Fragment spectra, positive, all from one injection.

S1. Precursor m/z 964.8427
88.0778  0.5
88.1119  10.9
599.5033  1.7 [C39H67O4+]
603.5314  1.5 [C39H71O4+]
647.5121  1.3
661.4614  0.5
686.4503  0.5
927.7374  0.5
947.7316  0.5
964.8298  100.0 [precursor]
ID: Best ion formula, uncertain: C62H110NO6+. Likely class: Glycerolipids. This scan alone may not settle the call. RT 10.0 min.

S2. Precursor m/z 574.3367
149.0225  36.5 [C8H5O3+]
205.0857  30.2 [C12H13O3+]
279.1593  100.0 [C16H23O4+]
296.1874  4.3 [C16H26NO4+]
574.3405  4.6 [precursor]
ID: Best ion formula, uncertain: C32H48NO8+. This ion alone may not settle the call. RT 9.7 min.

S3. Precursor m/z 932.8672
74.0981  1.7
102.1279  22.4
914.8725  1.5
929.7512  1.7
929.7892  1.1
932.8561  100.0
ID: Best ion formula, uncertain: C59H114NO6+. This scan alone may not settle the call. RT 10.4 min.

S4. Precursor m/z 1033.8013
373.2113  5.5 [C21H29N2O4+]
687.4951  9.3 [C45H67O5+]
899.7056  4.3
938.5596  12.1
948.7324  6.7
950.7419  5.6 [C66H96NO3+ (CH9NO3 lost)]
951.6824  4.4
951.7487  36.8
973.6634  5.3
973.7296  100.0 [C65H97O6+ (C2H8N2 lost)]
975.7371  61.5 [C65H99O6+ (C2H6N2 lost)]
984.7626  8.5
989.7128  14.6
989.7561  6.8 [C66H101O6+ (CH4N2 lost)]
1000.8233  15.7
1016.8514  6.2
ID: Best ion formula, uncertain: C67H105N2O6+. This ion alone may not settle the call. RT 9.9 min.

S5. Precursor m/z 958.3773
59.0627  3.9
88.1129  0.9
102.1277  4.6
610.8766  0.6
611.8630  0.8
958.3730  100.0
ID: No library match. No formula scored well. Small ions: 102.1277 C6H16N+, 88.1129 C5H14N+. RT 10.5 min.

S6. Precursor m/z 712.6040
367.3370  10.6 [C27H43+]
369.3528  100.0 [C27H45+]
712.6071  52.3 [precursor]
ID: Tentatively the lipid CE 22:7 (C49H74O2, [M+NH4]+). RT 10.4 min.

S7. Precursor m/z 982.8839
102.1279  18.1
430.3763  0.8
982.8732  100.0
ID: Best ion formula, uncertain: C63H116NO6+. Likely class: Glycerolipids. RT 10.4 min.

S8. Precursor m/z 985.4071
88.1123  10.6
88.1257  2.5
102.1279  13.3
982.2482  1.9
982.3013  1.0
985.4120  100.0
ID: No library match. No formula scored well. Small ions: 102.1279 C6H16N+, 88.1123 C5H14N+. RT 10.6 min.

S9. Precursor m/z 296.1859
121.0279  4.0 [C7H5O2+ (C9H21NO2 lost)]
149.0231  100.0 [C8H5O3+ (C8H21NO lost)]
205.0865  14.8
279.1596  15.0 [C16H23O4+ (NH3 lost)]
ID: Likely Dibutyl phthalate, CCCCOC(=O)c1ccccc1C(=O)OCCCC or a close isomer (C16H22O4, [M+NH4]+). Likely class: Benzene and substituted derivatives. RT 9.9 min.
Possible structures for C16H22O4 [M+NH4]+ (probability): Dibutyl phthalate, CCCCOC(=O)c1ccccc1C(=O)OCCCC 45%; Diisobutyl phthalate, CC(C)COC(=O)c1ccccc1C(=O)OCC(C)C 3%; none of these 52%

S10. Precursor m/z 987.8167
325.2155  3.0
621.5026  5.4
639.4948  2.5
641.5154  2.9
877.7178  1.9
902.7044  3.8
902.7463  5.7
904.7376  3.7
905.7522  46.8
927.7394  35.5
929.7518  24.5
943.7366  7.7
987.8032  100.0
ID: Best ion formula, uncertain: C56H112N2O9P+. This scan alone may not settle the call. RT 10.3 min.

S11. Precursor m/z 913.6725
88.1117  1.5
599.5067  2.2 [C39H67O4+]
600.5038  4.9
601.5179  14.3 [C39H69O4+]
602.5209  28.9
896.7466  8.6
913.6719  100.0 [precursor]
ID: Best ion formula, uncertain: C57H94KO6+. RT 9.8 min.

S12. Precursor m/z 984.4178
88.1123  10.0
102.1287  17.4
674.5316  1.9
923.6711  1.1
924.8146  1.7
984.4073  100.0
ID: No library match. No formula scored well. Small ions: 102.1287 C6H16N+, 88.1123 C5H14N+. RT 10.6 min.

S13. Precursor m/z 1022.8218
88.1135  0.8
144.1031  0.6
168.1137  0.7
311.2393  0.9
603.5381  0.6
649.5193  1.8 [C43H69O4+]
675.5392  2.1 [C45H71O4+]
677.5528  12.0 [C45H73O4+]
723.5524  0.7 [C46H75O6+]
872.7792  0.9 [C59H102NO3+ (C8H6O3 lost)]
872.8115  0.6
877.7239  4.4
878.6825  0.8
878.7286  2.9
879.7350  1.6 [C64H95O+ (C3H13NO5 lost)]
904.7294  1.0 [C65H94NO+ (C2H14O5 lost)]
905.7444  0.5
917.8490  2.4
920.6775  1.4
935.8700  0.8
940.7390  1.0 [C61H98NO6+ (C6H10 lost)]
954.7943  1.0 [C63H104NO5+ (C4H4O lost)]
962.7162  0.9
963.7403  0.7 [C64H99O6+ (C3H9N lost)]
1005.7211  0.6
1005.7888  3.6 [C67H105O6+ (NH3 lost)]
1019.5958  1.2
1022.8187  100.0 [precursor]
ID: C67H108NO6+; most likely C67H104O6 as [M+NH4]+. No structure assigned. Likely class: Glycerolipids. RT 10.3 min.

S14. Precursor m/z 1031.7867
59.0625  1.4
822.4794  0.9
924.5314  1.2
935.5683  1.3
936.5313  2.4
936.5706  10.9
954.5787  3.1
966.6151  3.3
971.7211  20.9 [C64H95N2O5+ (C3H8O lost)]
973.7172  16.3
996.6437  3.9
1014.6764  1.5
1031.7874  100.0 [precursor]
ID: Best ion formula, uncertain: C67H103N2O6+. This ion alone may not settle the call. RT 9.7 min.

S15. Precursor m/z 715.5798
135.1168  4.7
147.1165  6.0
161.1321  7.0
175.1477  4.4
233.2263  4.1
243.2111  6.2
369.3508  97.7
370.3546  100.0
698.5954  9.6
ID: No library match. No formula scored well. Small ions: 161.1321 C12H17+, 147.1165 C11H15+. RT 10.5 min.

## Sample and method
Species: Mus musculus
Study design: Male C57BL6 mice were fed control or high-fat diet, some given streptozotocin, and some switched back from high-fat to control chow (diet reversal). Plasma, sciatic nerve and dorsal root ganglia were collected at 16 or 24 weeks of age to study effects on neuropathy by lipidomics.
Sample: strain: C57BL/6; material: plasma; time: 16 weeks of age; treatment: high-fat diet plus streptozotocin
Title: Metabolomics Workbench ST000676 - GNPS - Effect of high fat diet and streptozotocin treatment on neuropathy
